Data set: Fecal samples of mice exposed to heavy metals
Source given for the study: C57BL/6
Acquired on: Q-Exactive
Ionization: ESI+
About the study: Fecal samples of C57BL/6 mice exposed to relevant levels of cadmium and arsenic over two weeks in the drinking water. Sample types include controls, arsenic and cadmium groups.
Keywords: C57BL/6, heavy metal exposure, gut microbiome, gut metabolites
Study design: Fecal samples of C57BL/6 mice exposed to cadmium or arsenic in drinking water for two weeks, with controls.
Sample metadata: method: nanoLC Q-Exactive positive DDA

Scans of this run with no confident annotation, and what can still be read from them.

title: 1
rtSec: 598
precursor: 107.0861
71.9303 ... 2 | 79.0550 ... 100 C6H7+ (C2H4 lost) | 81.0706 ... 12 C6H9+ (C2H2 lost) |
89.0351 ... 3 | 89.0602 ... 4 | 91.0549 ... 18 C7H7+ (CH4 lost) |
95.0497 ... 7 | 105.0455 ... 4 | 105.0704 ... 7 |
107.0860 ... 18 C8H11+ (precursor)
Annotation: Best ion formula, uncertain: C8H11+. Confidence 0.82.

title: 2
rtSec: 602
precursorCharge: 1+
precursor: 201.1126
55.0553 ... 27 C4H7+ | 57.0709 ... 42 C4H9+ | 81.0708 ... 35 C6H9+ |
95.0499 ... 51 C6H7O+ | 95.0863 ... 100 C7H11+ | 97.0655 ... 71 C6H9O+ |
101.0603 ... 71 C5H9O2+ | 109.0653 ... 58 C7H9O+ (C3H8O3 lost) | 109.1018 ... 48 C8H13+ (C2H4O4 lost) |
111.0447 ... 55 C6H7O2+ (C4H10O2 lost) | 113.0604 ... 54 C6H9O2+ (C4H8O2 lost) | 119.0862 ... 34 C9H11+ (CH6O4 lost) |
123.0810 ... 73 C8H11O+ (C2H6O3 lost) | 127.0759 ... 76 C7H11O2+ (C3H6O2 lost) | 129.0552 ... 27 C6H9O3+ (C4H8O lost) |
137.0602 ... 44 C8H9O2+ (C2H8O2 lost) | 137.0966 ... 74 C9H13O+ (CH2O2 + H2O lost) | 141.0913 ... 46 C8H13O2+ (C2H4O2 lost) |
155.0708 ... 66 C8H11O3+ (C2H6O lost) | 155.1071 ... 49 C9H15O2+ (CH2O2 lost) | 165.0915 ... 77 C10H13O2+ (2 H2O lost) |
183.1020 ... 45 C10H15O3+ (H2O lost)
Annotation: The ion is C10H17O4+. A better scan would help confirm this. Confidence 0.96.

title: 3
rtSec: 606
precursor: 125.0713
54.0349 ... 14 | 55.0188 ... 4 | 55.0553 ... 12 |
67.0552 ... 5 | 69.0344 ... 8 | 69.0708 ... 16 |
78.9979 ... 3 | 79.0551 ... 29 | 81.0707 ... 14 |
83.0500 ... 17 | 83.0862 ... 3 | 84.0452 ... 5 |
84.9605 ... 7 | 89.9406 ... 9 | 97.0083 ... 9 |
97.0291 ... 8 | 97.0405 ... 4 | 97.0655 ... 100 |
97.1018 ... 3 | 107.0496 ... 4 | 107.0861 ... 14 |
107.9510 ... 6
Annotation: C6H9N2O+; most likely C6H8N2O as [M+H]+. No structure assigned.

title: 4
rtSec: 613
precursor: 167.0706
79.0550 ... 22 C6H7+ (C3H4O3 lost) | 81.0707 ... 26 C6H9+ (C3H2O3 lost) | 84.9604 ... 77 |
93.0706 ... 37 C7H9+ (C2H2O3 lost) | 95.0861 ... 18 C7H11+ (C2O3 lost) | 97.0654 ... 16 C6H9O+ (C3H2O2 lost) |
107.0861 ... 61 | 109.0654 ... 49 C7H9O+ (C2H2O2 lost) | 111.0447 ... 28 C6H7O2+ (C3H4O lost) |
111.0810 ... 15 C7H11O+ (C2O2 lost) | 121.0652 ... 46 C8H9O+ (CH2O2 lost) | 121.1017 ... 82 |
123.0809 ... 28 C8H11O+ (CO2 lost) | 123.1174 ... 16 | 125.0603 ... 18 C7H9O2+ (C2H2O lost) |
125.0965 ... 23 | 139.0758 ... 28 C8H11O2+ (CO lost) | 139.1120 ... 32 |
149.0451 ... 100 | 149.0598 ... 33 C9H9O2+ (H2O lost) | 149.0965 ... 39 |
167.0701 ... 50 C9H11O3+ (precursor)
Annotation: C9H11O3+; most likely C9H10O3 as [M+H]+. No structure assigned. Confidence 0.80.

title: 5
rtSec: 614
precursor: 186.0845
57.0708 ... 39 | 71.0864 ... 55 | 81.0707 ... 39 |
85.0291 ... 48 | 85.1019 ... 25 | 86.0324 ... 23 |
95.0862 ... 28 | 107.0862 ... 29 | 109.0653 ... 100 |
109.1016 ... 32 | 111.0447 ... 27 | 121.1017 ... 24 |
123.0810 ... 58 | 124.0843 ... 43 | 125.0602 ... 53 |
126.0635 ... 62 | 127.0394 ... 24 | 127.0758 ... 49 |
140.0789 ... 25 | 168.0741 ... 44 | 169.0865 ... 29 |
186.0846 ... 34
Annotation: Losses from the precursor: H2O to 168.0741, CH2O2 to 140.0789, C2H4O2 to 126.0635. Low-mass fragments fit 109.1016 C8H13+, 107.0862 C8H11+. No formula scored well. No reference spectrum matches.

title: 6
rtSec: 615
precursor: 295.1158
81.0705 ... 1 C6H9+ | 93.0708 ... 1 C7H9+ | 95.0864 ... 2 C7H11+ |
97.0655 ... 5 C6H9O+ | 109.0654 ... 1 C7H9O+ | 113.0606 ... 2 C6H9O2+ |
115.0761 ... 2 C6H11O2+ | 123.0810 ... 1 C8H11O+ | 125.0606 ... 3 C7H9O2+ |
149.0233 ... 1 C8H5O3+ | 151.0760 ... 1 C9H11O2+ | 153.0915 ... 1 C9H13O2+ |
189.1284 ... 1 | 193.1222 ... 1 | 207.1000 ... 12 C10H16NaO3+ (C3H4O3 lost) |
233.1148 ... 1 | 237.0741 ... 6 C10H14NaO5+ (C3H6O lost) | 237.1109 ... 3 C11H18NaO4+ (C2H2O2 lost) |
249.1121 ... 1 C12H18NaO4+ (CH2O2 lost) | 259.1338 ... 1 | 277.1055 ... 6 C13H18NaO5+ (H2O lost) |
295.1167 ... 100 C13H20NaO6+ (precursor)
Annotation: Best ion formula, uncertain: C13H20NaO6+. Confidence 0.81.

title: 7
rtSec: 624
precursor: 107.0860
77.0395 ... 2 | 79.0550 ... 100 C6H7+ (C2H4 lost) | 80.0584 ... 2 |
81.0707 ... 15 C6H9+ (C2H2 lost) | 89.0605 ... 4 | 91.0550 ... 24 C7H7+ (CH4 lost) |
95.0498 ... 9 | 105.0455 ... 4 | 105.0705 ... 10 |
107.0862 ... 26 C8H11+ (precursor)
Annotation: Best ion formula, uncertain: C8H11+. Confidence 0.82.

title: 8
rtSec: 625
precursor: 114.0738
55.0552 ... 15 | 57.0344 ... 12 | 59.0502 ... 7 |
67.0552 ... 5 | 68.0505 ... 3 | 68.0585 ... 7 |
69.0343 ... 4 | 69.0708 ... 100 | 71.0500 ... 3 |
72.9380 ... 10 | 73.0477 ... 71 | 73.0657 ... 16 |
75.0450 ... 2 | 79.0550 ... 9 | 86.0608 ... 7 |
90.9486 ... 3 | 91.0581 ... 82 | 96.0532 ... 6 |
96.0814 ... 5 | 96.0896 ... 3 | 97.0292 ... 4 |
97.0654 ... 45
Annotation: No formula scored well. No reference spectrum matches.

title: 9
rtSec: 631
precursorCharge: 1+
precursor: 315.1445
95.0861 ... 17 C7H11+ | 97.0654 ... 45 C6H9O+ | 101.0600 ... 17 C5H9O2+ |
109.0654 ... 49 C7H9O+ | 111.0446 ... 55 C6H7O2+ | 115.0759 ... 21 C6H11O2+ |
123.0810 ... 50 C8H11O+ | 139.0757 ... 25 C8H11O2+ | 145.1011 ... 17 C11H13+ |
149.0962 ... 19 C10H13O+ | 151.0757 ... 28 C9H11O2+ | 153.0551 ... 52 C8H9O3+ |
163.1119 ... 16 C11H15O+ | 165.0918 ... 32 C10H13O2+ | 169.0863 ... 100 C9H13O3+ |
173.0960 ... 17 | 181.0861 ... 19 C10H13O3+ | 191.1070 ... 36 C12H15O2+ |
209.1179 ... 21 C12H17O3+ | 215.1071 ... 16 C14H15O2+ | 233.1177 ... 20 C14H17O3+ (CH6O4 lost) |
279.1226 ... 20
Annotation: C15H23O7+; most likely C15H22O7 as [M+H]+. No structure assigned. Confidence 0.81.

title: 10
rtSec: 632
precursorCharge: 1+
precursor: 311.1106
93.0705 ... 3 | 95.0495 ... 5 C6H7O+ | 97.0654 ... 8 C6H9O+ |
99.0445 ... 4 C5H7O2+ | 109.0654 ... 6 C7H9O+ | 111.0809 ... 6 C7H11O+ |
113.0601 ... 5 C6H9O2+ | 121.0644 ... 5 | 123.0805 ... 9 C8H11O+ |
125.0599 ... 3 | 137.0599 ... 3 | 139.0753 ... 8 C8H11O2+ |
147.0805 ... 5 C10H11O+ | 163.0733 ... 100 C8H12NaO2+ | 171.0266 ... 63 C5H8NaO5+ |
181.0849 ... 5 C8H14NaO3+ | 237.1105 ... 5 C11H18NaO4+ (C2H2O3 lost) | 239.0947 ... 9 |
253.1058 ... 5 C11H18NaO5+ (C2H2O2 lost) | 253.1414 ... 30 | 293.1364 ... 5 |
311.1103 ... 17 C13H20NaO7+ (precursor)
Annotation: Best ion formula, uncertain: C13H20NaO7+. This ion alone may not settle the call. Confidence 0.76.

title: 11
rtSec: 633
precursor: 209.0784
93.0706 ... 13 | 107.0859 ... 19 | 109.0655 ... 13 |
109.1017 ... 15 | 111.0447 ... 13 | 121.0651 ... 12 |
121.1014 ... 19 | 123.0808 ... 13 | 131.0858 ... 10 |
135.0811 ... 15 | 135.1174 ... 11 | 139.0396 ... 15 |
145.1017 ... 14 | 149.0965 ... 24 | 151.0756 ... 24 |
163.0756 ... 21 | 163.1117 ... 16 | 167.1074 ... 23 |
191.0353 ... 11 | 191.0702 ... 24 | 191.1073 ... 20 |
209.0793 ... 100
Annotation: Low-mass fragments fit 111.0447 C6H7O2+, 109.1017 C8H13+, 109.0655 C7H9O+, 107.0859 C8H11+, 93.0706 C7H9+. No formula scored well. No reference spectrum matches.

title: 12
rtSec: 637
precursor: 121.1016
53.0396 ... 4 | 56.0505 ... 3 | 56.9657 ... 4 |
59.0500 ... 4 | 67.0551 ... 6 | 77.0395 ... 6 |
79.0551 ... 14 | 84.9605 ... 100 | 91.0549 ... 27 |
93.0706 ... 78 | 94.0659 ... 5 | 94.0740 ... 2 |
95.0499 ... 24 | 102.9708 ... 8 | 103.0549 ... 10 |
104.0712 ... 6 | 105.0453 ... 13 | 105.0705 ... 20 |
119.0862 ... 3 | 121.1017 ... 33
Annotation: The ion is C9H13+. A better scan would help confirm this.

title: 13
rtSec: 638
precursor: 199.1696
69.0708 ... 100 C5H9+ | 83.0863 ... 29 C6H11+ | 85.0291 ... 25 C4H5O2+ |
93.0705 ... 50 C7H9+ | 95.0497 ... 17 C6H7O+ | 95.0862 ... 17 C7H11+ |
97.0655 ... 37 C6H9O+ | 99.0447 ... 26 C5H7O2+ | 107.0862 ... 31 C8H11+ (C4H12O2 lost) |
111.0446 ... 18 | 111.0810 ... 47 C7H11O+ (C5H12O lost) | 111.1173 ... 86 C8H15+ (C4H8O2 lost) |
121.1017 ... 38 C9H13+ (C3H10O2 lost) | 123.0809 ... 69 | 135.0808 ... 51 |
135.1174 ... 17 C10H15+ (C2H8O2 lost) | 139.0758 ... 55 | 141.0549 ... 27 |
153.0915 ... 44 | 163.0757 ... 36 | 181.0865 ... 55 |
181.1227 ... 27
Annotation: Tentatively 5-Dodecanolide, CCCCCCCC1CCCC(=O)O1 (C12H22O2, [M+H]+). Class: Lactones. Confidence 0.57.
Structure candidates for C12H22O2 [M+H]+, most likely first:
- 5-Dodecanolide, CCCCCCCC1CCCC(=O)O1, p=0.57
- not listed, p=0.43

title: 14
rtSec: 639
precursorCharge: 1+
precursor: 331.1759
81.0706 ... 5 C6H9+ | 95.0862 ... 3 | 97.0654 ... 9 C6H9O+ |
98.9848 ... 14 | 99.0446 ... 2 | 101.0603 ... 13 C5H9O2+ |
109.0653 ... 59 C7H9O+ | 111.0446 ... 8 C6H7O2+ | 111.0808 ... 3 |
113.0599 ... 4 | 115.0759 ... 6 C6H11O2+ | 121.1015 ... 4 |
123.0809 ... 19 C8H11O+ | 125.0600 ... 3 | 127.0758 ... 4 |
137.0962 ... 3 | 139.0758 ... 3 | 141.0912 ... 5 C8H13O2+ |
151.0758 ... 2 | 153.0544 ... 2 | 169.0863 ... 100 C9H13O3+ |
207.1390 ... 2
Annotation: Best ion formula, uncertain: C16H27O7+. Confidence 0.53.

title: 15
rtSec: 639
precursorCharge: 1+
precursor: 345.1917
95.0863 ... 10 C7H11+ | 97.0655 ... 26 C6H9O+ | 99.0450 ... 6 C5H7O2+ |
101.0603 ... 39 C5H9O2+ | 103.0395 ... 18 C4H7O3+ | 109.0654 ... 60 C7H9O+ |
111.0448 ... 11 C6H7O2+ | 111.0813 ... 8 C7H11O+ | 115.0759 ... 16 C6H11O2+ |
121.1016 ... 26 C9H13+ | 123.0809 ... 45 C8H11O+ | 125.0603 ... 22 C7H9O2+ |
127.0759 ... 9 C7H11O2+ | 137.0967 ... 8 C9H13O+ | 139.0757 ... 11 C8H11O2+ |
139.1125 ... 7 C9H15O+ | 141.0918 ... 15 C8H13O2+ | 153.0919 ... 7 C9H13O2+ |
165.0914 ... 11 C10H13O2+ | 169.0863 ... 100 C9H13O3+ | 181.0868 ... 7 C10H13O3+ |
183.1018 ... 17 C10H15O3+
Annotation: C17H29O7+; most likely C17H28O7 as [M+H]+. No structure assigned. Confidence 0.86.

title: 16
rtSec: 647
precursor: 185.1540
69.0708 ... 31 C5H9+ | 81.0705 ... 23 C6H9+ | 83.0863 ... 24 C6H11+ |
85.0655 ... 20 C5H9O+ | 93.0705 ... 20 C7H9+ (C4H12O2 lost) | 95.0861 ... 19 C7H11+ (C4H10O2 lost) |
97.0654 ... 45 C6H9O+ (C5H12O lost) | 97.1018 ... 22 C7H13+ (C4H8O2 lost) | 107.0861 ... 42 C8H11+ (C3H10O2 lost) |
109.0653 ... 46 | 111.0446 ... 26 | 117.9802 ... 27 |
121.0653 ... 25 | 121.1016 ... 70 C9H13+ (C2H8O2 lost) | 123.1172 ... 24 C9H15+ (C2H6O2 lost) |
125.0602 ... 28 | 125.0965 ... 58 C8H13O+ (C3H8O lost) | 139.0757 ... 33 |
139.1120 ... 98 C9H15O+ (C2H6O lost) | 149.0966 ... 24 | 167.0706 ... 67 |
167.1071 ... 100
Annotation: The ion is C11H21O2+. Confidence 1.00.

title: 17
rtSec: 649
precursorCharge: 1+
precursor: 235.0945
57.0708 ... 17 C4H9+ | 81.0707 ... 8 C6H9+ | 95.0862 ... 16 C7H11+ |
101.0602 ... 19 C5H9O2+ | 109.1019 ... 11 C8H13+ | 111.0448 ... 11 C6H7O2+ |
119.0860 ... 8 C9H11+ | 121.1018 ... 8 C9H13+ | 123.0445 ... 15 C7H7O2+ |
123.0807 ... 7 C8H11O+ | 133.1017 ... 10 C10H13+ | 147.1174 ... 7 |
175.1121 ... 13 | 175.1485 ... 13 | 177.0913 ... 9 C11H13O2+ (H3NaO2 lost) |
177.1643 ... 7 | 179.1073 ... 28 | 191.0819 ... 9 |
193.1230 ... 8 | 217.1955 ... 28 | 218.1108 ... 8 |
235.0942 ... 100 C11H16NaO4+ (precursor)
Annotation: The ion is C11H16NaO4+. This ion alone may not settle the call. Confidence 0.92.

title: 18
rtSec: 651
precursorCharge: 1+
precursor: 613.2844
126.0223 ... 11 C2H8NO3S+ | 208.0641 ... 6 | 209.1329 ... 5 |
213.1653 ... 2 | 227.1434 ... 5 C16H19O+ | 319.2427 ... 16 |
337.2531 ... 42 | 341.1576 ... 4 | 353.1580 ... 2 |
462.2685 ... 100 | 463.2690 ... 5 | 480.2789 ... 12
Annotation: [M+NH4]+ of C26H45NO10S2; a weak lead is 3-Sulfocholyltaurine, CC(CCC(=O)NCCS(=O)(=O)O)C1CCC2C3C(O)CC4CC(OS(=O)(=O)O)CCC4(C)C3CC(O)C12C or something close to it. Class: Steroids and steroid derivatives. Confidence 0.52.
Structure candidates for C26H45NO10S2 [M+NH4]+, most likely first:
- 3-Sulfocholyltaurine, CC(CCC(=O)NCCS(=O)(=O)O)C1CCC2C3C(O)CC4CC(OS(=O)(=O)O)CCC4(C)C3CC(O)C12C, p=0.28
- CC(CCC(=O)NCCS(=O)(=O)O)C1CCC2C3C(OS(=O)(=O)O)CC4CC(O)CCC4(C)C3CC(O)C12C, p=0.14
- CC(CCC(=O)NCCS(=O)(=O)O)C1CCC2C3C(O)CC4CC(O)CCC4(C)C3CC(OS(=O)(=O)O)C12C (in silico), p=0.03
- not listed, p=0.55

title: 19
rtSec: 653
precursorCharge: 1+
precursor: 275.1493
59.0501 ... 40 C3H7O+ | 81.0707 ... 14 C6H9+ | 93.0706 ... 8 C7H9+ |
95.0865 ... 9 C7H11+ | 97.0655 ... 37 C6H9O+ | 99.0811 ... 8 C6H11O+ |
101.0602 ... 15 C5H9O2+ | 107.0860 ... 9 C8H11+ | 109.0654 ... 100 C7H9O+ |
111.0446 ... 22 C6H7O2+ | 111.0811 ... 12 C7H11O+ | 113.0603 ... 17 C6H9O2+ |
115.0759 ... 20 C6H11O2+ | 121.1015 ... 13 C9H13+ | 123.0809 ... 34 C8H11O+ |
127.0758 ... 16 C7H11O2+ | 131.0706 ... 45 C6H11O3+ | 139.0758 ... 11 C8H11O2+ |
141.0912 ... 8 C8H13O2+ | 169.0863 ... 42 C9H13O3+ | 171.1016 ... 8 C9H15O3+ |
193.1235 ... 9 C12H17O2+ (CH6O4 lost)
Annotation: Best ion formula, uncertain: C13H23O6+. Confidence 0.83.

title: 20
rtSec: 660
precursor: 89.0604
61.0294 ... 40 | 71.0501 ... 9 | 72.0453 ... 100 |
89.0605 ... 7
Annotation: C4H9O2+; most likely C4H8O2 as [M+H]+. No structure assigned. Much of the strong signal is not assigned to this ion.

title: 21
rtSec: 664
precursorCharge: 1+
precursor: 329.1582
95.0862 ... 9 C7H11+ | 97.0655 ... 20 C6H9O+ | 98.9848 ... 85 |
99.0446 ... 7 C5H7O2+ | 101.0601 ... 9 C5H9O2+ | 109.0652 ... 11 C7H9O+ |
111.0445 ... 7 C6H7O2+ | 111.0811 ... 16 C7H11O+ | 113.0602 ... 13 C6H9O2+ |
115.0760 ... 9 C6H11O2+ | 123.0424 ... 8 C5H8NaO2+ | 123.0811 ... 22 C8H11O+ |
125.0601 ... 7 C7H9O2+ | 125.0966 ... 7 C8H13O+ | 137.0583 ... 7 C6H10NaO2+ |
139.0759 ... 11 C8H11O2+ | 153.0912 ... 10 C9H13O2+ | 183.0641 ... 8 C7H12NaO4+ |
197.0795 ... 7 C8H14NaO4+ | 255.1211 ... 7 C11H20NaO5+ (C3H6O2 lost) | 269.1367 ... 7 C12H22NaO5+ (C2H4O2 lost) |
329.1578 ... 100 C14H26NaO7+ (precursor)
Annotation: C14H26NaO7+; most likely C14H26O7 as [M+Na]+. No structure assigned. This ion alone may not settle the call. Confidence 0.79.

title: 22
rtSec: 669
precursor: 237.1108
97.0654 ... 7 C6H9O+ | 101.0605 ... 7 C5H9O2+ | 109.0652 ... 6 C7H9O+ |
111.0810 ... 4 C7H11O+ | 121.1017 ... 7 C9H13+ | 123.0810 ... 21 C8H11O+ |
125.0602 ... 16 C7H9O2+ | 137.0605 ... 5 C8H9O2+ | 137.0964 ... 21 C9H13O+ |
149.0962 ... 13 C10H13O+ (CH5NaO3 lost) | 159.1175 ... 5 | 161.0964 ... 5 C11H13O+ (H5NaO3 lost) |
173.0964 ... 5 | 177.0915 ... 21 C11H13O2+ (H5NaO2 lost) | 177.1276 ... 6 |
179.0710 ... 21 | 179.1070 ... 47 C11H15O2+ (H3NaO2 lost) | 191.1070 ... 19 |
195.1021 ... 6 C11H15O3+ (H3NaO lost) | 219.1020 ... 18 | 219.1373 ... 8 |
237.1105 ... 100 C11H18NaO4+ (precursor)
Annotation: Best ion formula, uncertain: C11H18NaO4+. Confidence 0.59.
